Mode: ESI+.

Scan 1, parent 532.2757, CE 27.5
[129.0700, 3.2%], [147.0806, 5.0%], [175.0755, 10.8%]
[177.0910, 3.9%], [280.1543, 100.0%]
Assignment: Ion formula probably C25H42NO11+.
Peak assignments: m/z 147.0806 C10H11O+; m/z 175.0755 C11H11O2+; m/z 280.1543 C15H22NO4+

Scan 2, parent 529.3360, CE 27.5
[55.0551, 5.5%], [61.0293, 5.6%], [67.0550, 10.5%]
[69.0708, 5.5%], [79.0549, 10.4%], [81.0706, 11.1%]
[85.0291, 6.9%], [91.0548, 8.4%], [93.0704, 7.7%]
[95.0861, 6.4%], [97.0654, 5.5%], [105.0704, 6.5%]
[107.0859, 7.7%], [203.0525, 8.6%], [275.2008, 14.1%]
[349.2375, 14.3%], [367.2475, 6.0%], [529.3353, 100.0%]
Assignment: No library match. No confident formula. Low-mass fragments fit 107.0859 C8H11+, 105.0704 C8H9+, 97.0654 C6H9O+, 95.0861 C7H11+, 93.0704 C7H9+, 91.0548 C7H7+, 85.0291 C4H5O2+, 81.0706 C6H9+, 79.0549 C6H7+. Possible markers: 91.0548 (benzyl or tropylium).

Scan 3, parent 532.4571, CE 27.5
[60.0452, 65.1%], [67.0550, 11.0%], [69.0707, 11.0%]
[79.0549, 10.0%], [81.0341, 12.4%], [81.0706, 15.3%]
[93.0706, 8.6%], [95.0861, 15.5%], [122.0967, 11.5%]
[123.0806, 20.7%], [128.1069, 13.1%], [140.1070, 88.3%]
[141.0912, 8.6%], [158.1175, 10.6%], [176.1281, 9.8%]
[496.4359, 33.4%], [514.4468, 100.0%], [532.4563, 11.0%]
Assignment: A weak lead: Cer 30:0;O5, C30H61NO6, [M+H]+.
Peak assignments: m/z 60.0452 C2H6NO+; m/z 67.0550 C5H7+; m/z 69.0707 C5H9+; m/z 79.0549 C6H7+; m/z 81.0341 C5H5O+; m/z 81.0706 C6H9+; m/z 93.0706 C7H9+; m/z 95.0861 C7H11+; m/z 122.0967 C8H12N+; m/z 123.0806 C8H11O+; m/z 128.1069 C7H14NO+; m/z 140.1070 C8H14NO+; m/z 141.0912 C8H13O2+; m/z 158.1175 C8H16NO2+; m/z 176.1281 C8H18NO3+; m/z 514.4468 C30H60NO5+ (loss of H2O); m/z 532.4563 C30H62NO6+ (precursor)

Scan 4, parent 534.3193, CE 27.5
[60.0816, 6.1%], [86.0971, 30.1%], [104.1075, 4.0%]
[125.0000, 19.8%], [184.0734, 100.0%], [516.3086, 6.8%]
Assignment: Probably PC 18:2, C26H48NO8P, as [M+H]+.
Peak assignments: m/z 60.0816 C3H10N+; m/z 86.0971 C5H12N+; m/z 104.1075 C5H14NO+; m/z 125.0000 C2H6O4P+; m/z 184.0734 C5H15NO4P+; m/z 516.3086 C26H47NO7P+ (loss of H2O)

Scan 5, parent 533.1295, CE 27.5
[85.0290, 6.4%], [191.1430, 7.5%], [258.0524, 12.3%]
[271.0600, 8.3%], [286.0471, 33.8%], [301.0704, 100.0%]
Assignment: Ion formula probably C25H25O13+.

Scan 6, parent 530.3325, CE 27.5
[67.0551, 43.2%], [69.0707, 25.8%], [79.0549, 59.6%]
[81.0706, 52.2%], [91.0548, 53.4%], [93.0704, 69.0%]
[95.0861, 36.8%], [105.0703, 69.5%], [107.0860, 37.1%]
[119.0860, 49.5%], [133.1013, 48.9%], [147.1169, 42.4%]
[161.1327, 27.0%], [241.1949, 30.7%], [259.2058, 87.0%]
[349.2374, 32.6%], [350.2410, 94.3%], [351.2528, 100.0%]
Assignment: Ion C27H48NO9+, likely [M+NH4]+ of C27H44O9; structure open.
Peak assignments: m/z 67.0551 C5H7+; m/z 69.0707 C5H9+; m/z 79.0549 C6H7+; m/z 81.0706 C6H9+; m/z 91.0548 C7H7+; m/z 93.0704 C7H9+; m/z 95.0861 C7H11+; m/z 105.0703 C8H9+; m/z 107.0860 C8H11+; m/z 119.0860 C9H11+; m/z 133.1013 C10H13+; m/z 147.1169 C11H15+; m/z 161.1327 C12H17+; m/z 241.1949 C18H25+; m/z 259.2058 C18H27O+; m/z 349.2374 C21H33O4+ (loss of C6H15NO5)

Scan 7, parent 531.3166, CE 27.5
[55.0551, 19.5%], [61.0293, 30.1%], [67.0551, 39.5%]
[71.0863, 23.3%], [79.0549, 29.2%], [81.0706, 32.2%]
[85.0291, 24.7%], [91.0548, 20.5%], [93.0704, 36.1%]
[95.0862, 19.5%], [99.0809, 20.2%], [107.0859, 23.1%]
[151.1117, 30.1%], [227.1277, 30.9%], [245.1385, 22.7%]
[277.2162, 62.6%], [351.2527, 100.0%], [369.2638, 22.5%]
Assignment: The ion is C27H47O10+.
Peak assignments: m/z 55.0551 C4H7+; m/z 61.0293 C2H5O2+; m/z 67.0551 C5H7+; m/z 71.0863 C5H11+; m/z 79.0549 C6H7+; m/z 81.0706 C6H9+; m/z 85.0291 C4H5O2+; m/z 91.0548 C7H7+; m/z 93.0704 C7H9+; m/z 95.0862 C7H11+; m/z 99.0809 C6H11O+; m/z 107.0859 C8H11+; m/z 151.1117 C10H15O+; m/z 227.1277 C12H19O4+; m/z 245.1385 C12H21O5+; m/z 277.2162 C18H29O2+; m/z 369.2638 C21H37O5+ (loss of C6H10O5)

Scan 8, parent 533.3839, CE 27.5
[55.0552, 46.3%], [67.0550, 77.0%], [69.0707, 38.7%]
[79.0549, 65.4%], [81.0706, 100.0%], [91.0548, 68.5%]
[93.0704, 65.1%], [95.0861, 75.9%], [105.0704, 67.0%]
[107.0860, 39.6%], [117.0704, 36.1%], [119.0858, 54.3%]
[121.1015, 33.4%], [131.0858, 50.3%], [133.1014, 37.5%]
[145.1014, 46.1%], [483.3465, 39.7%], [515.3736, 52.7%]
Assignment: Ion C32H53O6+, likely [M+H]+ of C32H52O6; structure open.
Peak assignments: m/z 55.0552 C4H7+; m/z 67.0550 C5H7+; m/z 69.0707 C5H9+; m/z 79.0549 C6H7+; m/z 81.0706 C6H9+; m/z 91.0548 C7H7+; m/z 93.0704 C7H9+; m/z 95.0861 C7H11+; m/z 105.0704 C8H9+; m/z 107.0860 C8H11+; m/z 117.0704 C9H9+; m/z 119.0858 C9H11+; m/z 121.1015 C9H13+; m/z 131.0858 C10H11+; m/z 133.1014 C10H13+; m/z 145.1014 C11H13+; m/z 515.3736 C32H51O5+ (loss of H2O)

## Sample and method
Organism listed for the study: Boehmeria nivea
Instrument: Q Exactive
Project: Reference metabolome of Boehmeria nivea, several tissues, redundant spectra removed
